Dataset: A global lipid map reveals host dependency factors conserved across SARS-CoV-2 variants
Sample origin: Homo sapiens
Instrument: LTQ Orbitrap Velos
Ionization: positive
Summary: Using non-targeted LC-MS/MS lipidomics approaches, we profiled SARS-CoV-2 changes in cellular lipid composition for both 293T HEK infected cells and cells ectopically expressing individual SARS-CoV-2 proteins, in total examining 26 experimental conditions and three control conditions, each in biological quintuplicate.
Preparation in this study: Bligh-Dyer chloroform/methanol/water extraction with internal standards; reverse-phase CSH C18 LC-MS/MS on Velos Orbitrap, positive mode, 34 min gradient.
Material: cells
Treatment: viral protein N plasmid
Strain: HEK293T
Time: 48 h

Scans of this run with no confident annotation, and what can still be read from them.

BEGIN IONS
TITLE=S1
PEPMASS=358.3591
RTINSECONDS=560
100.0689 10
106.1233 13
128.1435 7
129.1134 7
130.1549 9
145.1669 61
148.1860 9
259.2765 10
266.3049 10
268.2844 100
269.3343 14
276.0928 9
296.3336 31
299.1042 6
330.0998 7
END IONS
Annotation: Low-mass fragments fit 129.1134 C5H13N4+, 128.1435 C8H18N+.

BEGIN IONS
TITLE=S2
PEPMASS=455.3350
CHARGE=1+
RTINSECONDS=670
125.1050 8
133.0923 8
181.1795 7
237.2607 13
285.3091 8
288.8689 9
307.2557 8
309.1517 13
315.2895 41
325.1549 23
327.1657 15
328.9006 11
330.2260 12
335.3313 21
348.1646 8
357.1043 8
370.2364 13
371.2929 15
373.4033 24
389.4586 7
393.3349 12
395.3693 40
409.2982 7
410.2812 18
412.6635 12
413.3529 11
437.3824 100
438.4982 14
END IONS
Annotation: Best ion formula, uncertain: C24H48NaO6+. Another ion of the same compound would help confirm this. Some main peaks are unassigned, so the spectrum may be mixed.

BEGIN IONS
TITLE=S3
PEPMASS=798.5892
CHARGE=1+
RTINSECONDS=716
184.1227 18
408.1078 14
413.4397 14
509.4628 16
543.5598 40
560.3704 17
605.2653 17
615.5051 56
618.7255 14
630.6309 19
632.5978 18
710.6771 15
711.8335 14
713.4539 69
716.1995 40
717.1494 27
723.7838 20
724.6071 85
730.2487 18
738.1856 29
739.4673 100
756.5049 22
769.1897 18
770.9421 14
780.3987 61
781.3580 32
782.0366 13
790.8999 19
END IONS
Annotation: Best ion formula, uncertain: C48H80NO8+. Another ion of the same compound would help confirm this.

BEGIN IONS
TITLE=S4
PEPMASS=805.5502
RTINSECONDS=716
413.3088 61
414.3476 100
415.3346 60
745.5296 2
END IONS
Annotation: Best ion formula, uncertain: C45H78N2O8P+. Confidence 0.63.
Peak assignments: m/z 415.3346 C24H48O3P+

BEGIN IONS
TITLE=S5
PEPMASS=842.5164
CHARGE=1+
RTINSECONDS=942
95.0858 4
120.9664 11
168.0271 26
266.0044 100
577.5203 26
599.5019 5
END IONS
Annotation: Best ion formula, uncertain: C42H78NNaO12P+. Confidence 0.57.
Peak assignments: m/z 168.0271 C5H7NNaO4+; m/z 266.0044 C5H10NNaO8P+; m/z 577.5203 C37H69O4+; m/z 599.5019 C37H68NaO4+

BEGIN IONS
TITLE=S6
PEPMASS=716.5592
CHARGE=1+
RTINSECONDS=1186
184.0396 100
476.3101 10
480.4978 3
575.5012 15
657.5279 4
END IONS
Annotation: Best ion formula, uncertain: C40H79NO7P+. Likely class: Glycerophospholipids. Confidence 0.74.
Peak assignments: m/z 184.0396 C11H6NO2+

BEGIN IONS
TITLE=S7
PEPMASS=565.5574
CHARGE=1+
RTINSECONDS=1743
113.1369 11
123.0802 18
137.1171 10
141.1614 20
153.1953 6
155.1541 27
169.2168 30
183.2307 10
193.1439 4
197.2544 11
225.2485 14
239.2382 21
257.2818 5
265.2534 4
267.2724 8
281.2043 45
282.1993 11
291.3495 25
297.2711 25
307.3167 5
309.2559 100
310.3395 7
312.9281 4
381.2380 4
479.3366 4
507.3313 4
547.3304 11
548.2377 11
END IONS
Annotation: Low-mass fragments fit 155.1541 C9H19N2+, 123.0802 C8H11O+.

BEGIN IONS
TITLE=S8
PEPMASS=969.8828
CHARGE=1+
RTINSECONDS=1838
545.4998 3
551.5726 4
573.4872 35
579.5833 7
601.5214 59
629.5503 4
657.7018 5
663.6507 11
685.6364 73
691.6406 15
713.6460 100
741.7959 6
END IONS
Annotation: Ion formula C61H118NaO6+; adduct and structure open. Another ion of the same compound would help confirm this.
